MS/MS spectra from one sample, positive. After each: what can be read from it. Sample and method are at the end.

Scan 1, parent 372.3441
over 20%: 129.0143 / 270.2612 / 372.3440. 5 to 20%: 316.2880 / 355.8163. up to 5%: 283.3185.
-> Best ion formula, uncertain: C22H46NO3+. This scan alone may not settle the call. Some main peaks are unassigned, so the spectrum may be mixed. Retention 1555 s.

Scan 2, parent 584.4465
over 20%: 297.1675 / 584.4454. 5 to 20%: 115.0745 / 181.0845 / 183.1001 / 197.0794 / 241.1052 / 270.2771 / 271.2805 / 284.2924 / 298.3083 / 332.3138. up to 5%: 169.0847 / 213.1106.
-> Best ion formula, uncertain: C33H62NO7+. Retention 1557 s.

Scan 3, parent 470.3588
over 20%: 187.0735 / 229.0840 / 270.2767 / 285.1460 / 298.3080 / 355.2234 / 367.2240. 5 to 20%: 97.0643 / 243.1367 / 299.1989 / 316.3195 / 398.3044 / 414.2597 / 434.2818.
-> Best ion formula, uncertain: C30H48NO3+. This scan alone may not settle the call. Retention 1560 s.

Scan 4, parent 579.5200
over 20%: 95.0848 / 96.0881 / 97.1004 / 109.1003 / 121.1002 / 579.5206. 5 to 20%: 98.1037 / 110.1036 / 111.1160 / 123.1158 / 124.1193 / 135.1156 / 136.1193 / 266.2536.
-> Small ions: 135.1156 C10H15+, 123.1158 C9H15+, 121.1002 C9H13+, 111.1160 C8H15+, 109.1003 C8H13+, 97.1004 C7H13+, 95.0848 C7H11+. No confident formula. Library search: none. Retention 1561 s.

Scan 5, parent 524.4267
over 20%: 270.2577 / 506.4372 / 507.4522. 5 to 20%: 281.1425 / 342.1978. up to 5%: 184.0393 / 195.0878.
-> Best ion formula, uncertain: C31H58NO5+. This scan alone may not settle the call. Retention 1564 s.

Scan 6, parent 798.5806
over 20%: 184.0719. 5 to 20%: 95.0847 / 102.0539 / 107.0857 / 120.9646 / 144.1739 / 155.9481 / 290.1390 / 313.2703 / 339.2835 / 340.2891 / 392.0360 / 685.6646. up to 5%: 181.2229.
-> Small ions: 144.1739 C9H22N+, 102.0539 C4H8NO2+, 95.0847 C7H11+. No confident formula. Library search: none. Retention 1565 s.

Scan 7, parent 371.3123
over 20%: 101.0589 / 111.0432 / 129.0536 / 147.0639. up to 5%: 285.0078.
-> [M+H]+ of C22H42O4, probably Di(2-ethylhexyl) adipate, CCCCC(CC)COC(=O)CCCCC(=O)OCC(CC)CCCC. Retention 1583 s.
Candidates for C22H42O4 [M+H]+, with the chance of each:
- Di(2-ethylhexyl) adipate, CCCCC(CC)COC(=O)CCCCC(=O)OCC(CC)CCCC, p=0.76
- Dioctyl adipate, CCCCCCCCOC(=O)CCCCC(=O)OCCCCCCCC, p=0.07
- other, p=0.17

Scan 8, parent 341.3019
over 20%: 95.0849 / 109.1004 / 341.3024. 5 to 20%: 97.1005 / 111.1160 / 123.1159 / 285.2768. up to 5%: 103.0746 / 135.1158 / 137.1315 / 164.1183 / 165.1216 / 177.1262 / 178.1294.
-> Probably MG 18:0, C21H42O4, as [M+H-H2O]+. Retention 1590 s.

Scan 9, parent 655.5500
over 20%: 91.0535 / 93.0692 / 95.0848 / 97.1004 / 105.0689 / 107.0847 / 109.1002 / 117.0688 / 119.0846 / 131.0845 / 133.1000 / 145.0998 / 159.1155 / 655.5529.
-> Small ions: 131.0845 C10H11+, 119.0846 C9H11+, 117.0688 C9H9+, 109.1002 C8H13+, 105.0689 C8H9+, 95.0848 C7H11+, 93.0692 C7H9+, 91.0535 C7H7+. No confident formula. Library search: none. Retention 1598 s.

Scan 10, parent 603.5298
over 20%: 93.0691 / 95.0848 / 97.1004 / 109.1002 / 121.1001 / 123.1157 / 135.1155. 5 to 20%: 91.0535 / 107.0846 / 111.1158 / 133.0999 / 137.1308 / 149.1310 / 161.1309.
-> Ion C39H71O4+, likely [M+H-H2O]+ of C39H72O5; structure open. Likely class: Glycerolipids. Retention 1636 s.

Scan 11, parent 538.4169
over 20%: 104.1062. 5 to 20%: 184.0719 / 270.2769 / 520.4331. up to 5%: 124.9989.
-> Small ions: 104.1062 C5H14NO+. Formula candidates: C30H56N3O5+, score 0.23. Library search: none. Retention 1638 s.

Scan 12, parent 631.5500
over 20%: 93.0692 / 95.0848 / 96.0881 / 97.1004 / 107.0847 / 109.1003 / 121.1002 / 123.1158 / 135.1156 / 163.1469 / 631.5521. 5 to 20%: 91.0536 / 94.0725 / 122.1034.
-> Small ions: 163.1469 C12H19+, 123.1158 C9H15+, 121.1002 C9H13+, 109.1003 C8H13+, 107.0847 C8H11+, 97.1004 C7H13+, 95.0848 C7H11+, 93.0692 C7H9+. No confident formula. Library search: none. Retention 1643 s.

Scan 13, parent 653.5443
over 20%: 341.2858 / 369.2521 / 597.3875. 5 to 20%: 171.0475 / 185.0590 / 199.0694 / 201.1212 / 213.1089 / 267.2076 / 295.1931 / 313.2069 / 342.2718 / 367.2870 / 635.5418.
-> Composition C43H73O4+; not identified further. This scan alone may not settle the call. Retention 1645 s.

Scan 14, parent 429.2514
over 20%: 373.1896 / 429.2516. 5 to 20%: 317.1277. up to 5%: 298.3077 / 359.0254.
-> Precursor loses C4H8 to 373.1896. Formula candidates: C16H37N4O9+, score 0.09. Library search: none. Retention 1648 s.

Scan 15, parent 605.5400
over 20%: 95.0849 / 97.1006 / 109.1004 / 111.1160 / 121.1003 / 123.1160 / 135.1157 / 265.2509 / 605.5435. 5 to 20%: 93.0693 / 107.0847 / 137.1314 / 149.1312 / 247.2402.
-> Small ions: 149.1312 C11H17+, 135.1157 C10H15+, 123.1160 C9H15+, 121.1003 C9H13+, 111.1160 C8H15+, 109.1004 C8H13+, 97.1006 C7H13+, 95.0849 C7H11+. Formula candidates: C34H73N2O6+, score 0.27. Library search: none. Retention 1653 s.

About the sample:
Organism or sample type: Homo sapiens
Mass spectrometer: LTQ Orbitrap Velos
Preparation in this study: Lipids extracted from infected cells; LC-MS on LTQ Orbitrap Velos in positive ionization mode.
Dose: MOI 5
Treatment: mock infection
Material: cells
Method: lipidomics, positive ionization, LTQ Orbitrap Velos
Strain: 2B4
Time: 0 h post-infection
Title: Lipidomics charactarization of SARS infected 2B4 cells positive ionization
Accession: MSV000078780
